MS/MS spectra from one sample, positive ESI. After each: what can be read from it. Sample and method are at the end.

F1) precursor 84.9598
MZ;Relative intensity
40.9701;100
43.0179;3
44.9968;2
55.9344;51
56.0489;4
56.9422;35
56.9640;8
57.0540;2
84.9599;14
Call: Reads as inorganic or metal-containing ion. Estimated probability 0.80.

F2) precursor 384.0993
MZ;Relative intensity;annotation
70.0657;5;C4H8N+
79.0531;5;
95.0506;9;
98.9833;10;
104.1091;5;
105.0674;9;
109.0999;7;
120.0792;15;C6H11NNa+
135.1149;7;
149.0696;6;
150.0914;14;C9H12NO+
155.0502;7;C6H12NaOS+
171.0502;12;
188.0684;5;C9H11NNaO2+ loss of C8H8N2O2S
190.0841;43;C9H13NNaO2+ loss of C8H6N2O2S
192.0097;5;C7H7NNaO2S+ loss of C10H12N2O2
198.0832;5;
210.1349;8;
215.0863;5;C12H16NaS+ loss of C5H3N3O4
217.0033;50;C8H6N2NaO2S+ loss of C9H13NO2
223.1640;5;
232.8241;5;
240.0997;5;C13H15NNaO2+ loss of C4H4N2O2S
250.1074;5;C13H16NO4+ loss of C4H3N2NaS
253.1908;5;
276.0423;5;
287.0992;6;C13H16N2NaO4+ loss of C4H3NS
293.9900;5;
311.0139;5;
311.1767;5;
312.1061;5;
312.2003;6;
320.1348;45;
324.0814;6;
348.2258;6;
384.1001;100;C17H19N3NaO4S+ (precursor)
Call: Tentatively Omeprazole sulfone, COc1ccc2nc(S(=O)(=O)Cc3ncc(C)c(OC)c3C)[nH]c2c1 (C17H19N3O4S, [M+Na]+). Estimated probability 0.58.
Ranked candidates for C17H19N3O4S [M+Na]+: Omeprazole sulfone, COc1ccc2nc(S(=O)(=O)Cc3ncc(C)c(OC)c3C)[nH]c2c1 0.58 | other 0.42

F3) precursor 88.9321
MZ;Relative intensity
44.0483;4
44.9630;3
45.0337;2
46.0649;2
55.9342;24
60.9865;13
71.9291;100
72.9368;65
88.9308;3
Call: Reads as inorganic or metal-containing ion. Estimated probability 0.80.

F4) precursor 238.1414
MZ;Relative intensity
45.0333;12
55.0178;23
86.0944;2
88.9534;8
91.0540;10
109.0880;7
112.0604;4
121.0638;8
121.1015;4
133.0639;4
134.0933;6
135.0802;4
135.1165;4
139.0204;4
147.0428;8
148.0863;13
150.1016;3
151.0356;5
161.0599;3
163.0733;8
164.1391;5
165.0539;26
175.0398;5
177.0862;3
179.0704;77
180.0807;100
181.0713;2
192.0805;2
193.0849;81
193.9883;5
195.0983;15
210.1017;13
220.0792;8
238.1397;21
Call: Small ions: 55.0178 C3H3O+, 45.0333 C2H5O+. Formula: undetermined. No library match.

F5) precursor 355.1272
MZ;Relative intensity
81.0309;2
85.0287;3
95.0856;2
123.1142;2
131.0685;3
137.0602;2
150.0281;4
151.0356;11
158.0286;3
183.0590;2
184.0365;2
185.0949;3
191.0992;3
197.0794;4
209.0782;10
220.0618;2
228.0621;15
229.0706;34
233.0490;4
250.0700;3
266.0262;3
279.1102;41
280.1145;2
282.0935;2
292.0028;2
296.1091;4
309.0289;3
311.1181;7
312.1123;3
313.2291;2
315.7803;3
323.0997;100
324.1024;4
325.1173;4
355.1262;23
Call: Mass differences fit CH4O to 323.0997. Formula: undetermined. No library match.

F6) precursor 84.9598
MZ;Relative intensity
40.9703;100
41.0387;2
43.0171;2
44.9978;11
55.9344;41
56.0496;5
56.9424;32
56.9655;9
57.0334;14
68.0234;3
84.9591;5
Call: Reads as inorganic or metal-containing ion. Estimated probability 0.80.

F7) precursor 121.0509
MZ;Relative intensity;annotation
44.9920;1;
52.0185;5;C3H2N+ loss of C2H3N3
53.0391;1;
60.9881;2;
65.0379;3;
67.0296;21;C3H3N2+ loss of C2H2N2
77.0375;2;
79.0528;1;
79.9426;2;
80.0613;1;
91.0537;4;
92.9001;2;
94.0400;60;C4H4N3+ loss of HCN
104.0241;1;
105.0698;1;
121.0508;100;C5H5N4+ (precursor)
Call: Likely Purine, c1ncc2nc[nH]c2n1 (C5H4N4, [M+H]+). Estimated probability 0.84.
Ranked candidates for C5H4N4 [M+H]+: Purine, c1ncc2nc[nH]c2n1 0.84 | other 0.16

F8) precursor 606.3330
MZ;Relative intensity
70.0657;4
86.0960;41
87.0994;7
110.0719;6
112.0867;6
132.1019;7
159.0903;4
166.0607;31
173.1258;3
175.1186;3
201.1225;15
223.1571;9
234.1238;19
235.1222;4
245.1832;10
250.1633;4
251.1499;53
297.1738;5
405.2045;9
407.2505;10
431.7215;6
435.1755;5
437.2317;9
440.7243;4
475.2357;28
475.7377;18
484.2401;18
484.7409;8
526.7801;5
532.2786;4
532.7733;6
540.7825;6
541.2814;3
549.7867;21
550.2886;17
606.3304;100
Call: Small ions: 132.1019 C6H14NO2+, 112.0867 C5H10N3+, 86.0960 C5H12N+, 70.0657 C4H8N+. Commonly read as 86.0960 (leucine or isoleucine immonium), though other structures fit. Formula: undetermined. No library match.

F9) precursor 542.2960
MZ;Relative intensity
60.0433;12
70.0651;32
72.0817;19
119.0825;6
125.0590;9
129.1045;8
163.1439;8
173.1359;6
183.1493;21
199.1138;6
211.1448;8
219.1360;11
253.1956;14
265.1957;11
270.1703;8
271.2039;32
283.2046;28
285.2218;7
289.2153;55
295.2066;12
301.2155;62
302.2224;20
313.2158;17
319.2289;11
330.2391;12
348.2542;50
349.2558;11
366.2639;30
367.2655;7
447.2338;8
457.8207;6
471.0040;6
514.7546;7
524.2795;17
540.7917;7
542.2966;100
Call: Mass differences fit C6H8O6 to 366.2639. Small ions: 163.1439 C7H19N2O2+, 70.0651 C4H8N+. Commonly read as 70.0651 (proline immonium), though other structures fit. Formula: undetermined. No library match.

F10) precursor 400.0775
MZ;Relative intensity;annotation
65.0382;3;
92.0493;20;C6H6N+
122.0594;18;C7H8NO+
137.0462;3;
138.0555;10;
152.0704;100;C8H10NO2+ from *Cc1nccc(OC)c1OC
153.0783;9;
168.0653;26;
170.0812;19;
185.0521;11;C8H7F2N2O+ from *c1nc2ccc(OC(F)F)cc2[nH]1
216.0329;10;
303.0799;5;
304.0878;14;C15H12F2N3O2+ loss of CH4O3S
305.0900;2;
321.0903;8;
336.1149;45;C16H16F2N3O3+ loss of O2S
337.1171;3;
400.0771;86;C16H16F2N3O5S+ (precursor)
Call: Likely COc1ccnc(CS(=O)(=O)c2nc3ccc(OC(F)F)cc3[nH]2)c1OC (C16H15F2N3O5S, [M+H]+). Class: Benzimidazoles. Estimated probability 0.80.
Ranked candidates for C16H15F2N3O5S [M+H]+: COc1ccnc(CS(=O)(=O)c2nc3ccc(OC(F)F)cc3[nH]2)c1OC 0.80 | other 0.20

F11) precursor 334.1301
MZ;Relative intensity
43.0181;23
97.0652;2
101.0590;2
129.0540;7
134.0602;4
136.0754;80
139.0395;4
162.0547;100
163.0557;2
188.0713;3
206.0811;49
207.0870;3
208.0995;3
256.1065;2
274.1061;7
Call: Small ions: 136.0754 C8H10NO+, 43.0181 C2H3O+. Commonly read as 136.0754 (tyrosine immonium), though other structures fit. Formula: undetermined. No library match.

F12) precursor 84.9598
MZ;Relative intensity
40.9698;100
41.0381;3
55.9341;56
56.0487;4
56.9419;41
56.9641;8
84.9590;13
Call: Reads as inorganic or metal-containing ion. Estimated probability 0.80.

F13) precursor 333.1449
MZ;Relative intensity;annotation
43.0184;11;C2H3O+
85.0276;6;C4H5O2+
97.0630;3;
120.9653;5;
129.0550;3;
136.0756;33;C8H10NO+ loss of C9H11NO4
138.0553;5;C7H8NO2+ loss of C10H13NO3
148.0746;6;C9H10NO+ loss of C8H11NO4
162.0546;34;C9H8NO2+ loss of C8H13NO3
162.0786;15;C9H10N2O+•
163.0871;21;C9H11N2O+ loss of C8H10O4
164.0955;6;
174.0895;6;
177.0997;6;
187.0853;11;
188.0706;10;C11H10NO2+ loss of C6H11NO3
190.0858;13;C11H12NO2+ loss of C6H9NO3
205.0278;4;
205.0967;100;C11H13N2O2+ loss of C6H8O3
206.0817;12;C11H12NO3+ loss of C6H9NO2
206.1031;22;
207.1113;21;
212.0931;3;
215.1160;6;
231.1123;9;C13H15N2O2+ loss of C4H6O3
233.1249;4;
241.0967;7;C14H13N2O2+ loss of C3H8O3
255.1119;31;C15H15N2O2+ loss of C2H6O3
257.1260;3;
269.1286;3;
274.1067;4;C15H16NO4+ loss of C2H5NO
283.1048;9;
291.1339;5;C15H19N2O4+ loss of C2H2O
301.1182;6;C16H17N2O4+ loss of CH4O
315.1331;13;C17H19N2O4+ loss of H2O
333.1421;25;C17H21N2O5+ (precursor)
Call: Best ion formula, uncertain: C17H21N2O5+. Estimated probability 0.69.

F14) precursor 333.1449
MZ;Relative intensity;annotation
43.0177;6;C2H3O+
96.0444;7;C5H6NO+
110.0703;5;
116.0698;7;C5H10NO2+
136.0760;22;C8H10NO+ loss of C9H11NO4
148.0735;14;
160.0764;5;C10H10NO+ loss of C7H11NO4
162.0549;27;C9H8NO2+ loss of C8H13NO3
162.0777;11;C9H10N2O+•
163.0861;24;C9H11N2O+ loss of C8H10O4
172.0734;5;
174.0910;13;C11H12NO+ loss of C6H9NO4
187.0856;18;C11H11N2O+ loss of C6H10O4
188.0705;13;C11H10NO2+ loss of C6H11NO3
190.0841;7;
191.0803;10;C10H11N2O2+ loss of C7H10O3
191.1184;10;C11H15N2O+ loss of C6H6O4
205.0306;10;
205.0966;100;C11H13N2O2+ loss of C6H8O3
206.0798;15;
206.1033;36;
207.1128;20;C11H15N2O2+ loss of C6H6O3
212.0908;5;C10H14NO4+ loss of C7H7NO
212.1046;5;
215.1181;14;C13H15N2O+ loss of C4H6O4
231.1096;11;
233.1196;5;
241.0968;53;C14H13N2O2+ loss of C3H8O3
242.1015;8;
255.1141;89;
269.1302;6;
273.1209;34;
283.1054;37;
301.1176;16;C16H17N2O4+ loss of CH4O
315.1358;11;
333.1459;34;C17H21N2O5+ (precursor)
Call: Best ion formula, uncertain: C17H21N2O5+. Estimated probability 0.69.

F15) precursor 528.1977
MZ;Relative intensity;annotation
206.0799;3;
229.0960;2;
283.1043;2;
289.1190;4;
315.0991;4;
327.1334;2;
329.1132;7;C17H17N2O5+ loss of C9H13NO4
373.1368;3;
401.1299;3;
404.1609;3;
450.1650;3;
464.1797;5;C25H26N3O6+ loss of CH2O2 + H2O
466.1990;2;
482.1911;30;C25H28N3O7+ loss of CH2O2
483.1973;3;
492.1754;8;C26H26N3O7+ loss of 2 H2O
493.1816;2;
510.1870;100;C26H28N3O8+ loss of H2O
511.1896;11;
528.1958;36;C26H30N3O9+ (precursor)
Call: Best ion formula, uncertain: C26H30N3O9+. Estimated probability 0.55.

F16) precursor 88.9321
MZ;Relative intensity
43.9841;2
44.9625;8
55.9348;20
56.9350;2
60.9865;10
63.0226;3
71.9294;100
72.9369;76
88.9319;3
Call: Reads as inorganic or metal-containing ion. Estimated probability 0.80.

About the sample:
Source: Homo sapiens
Instrument: 6545 Q-TOF LC/MS
Dose: 50 uL injection
Study: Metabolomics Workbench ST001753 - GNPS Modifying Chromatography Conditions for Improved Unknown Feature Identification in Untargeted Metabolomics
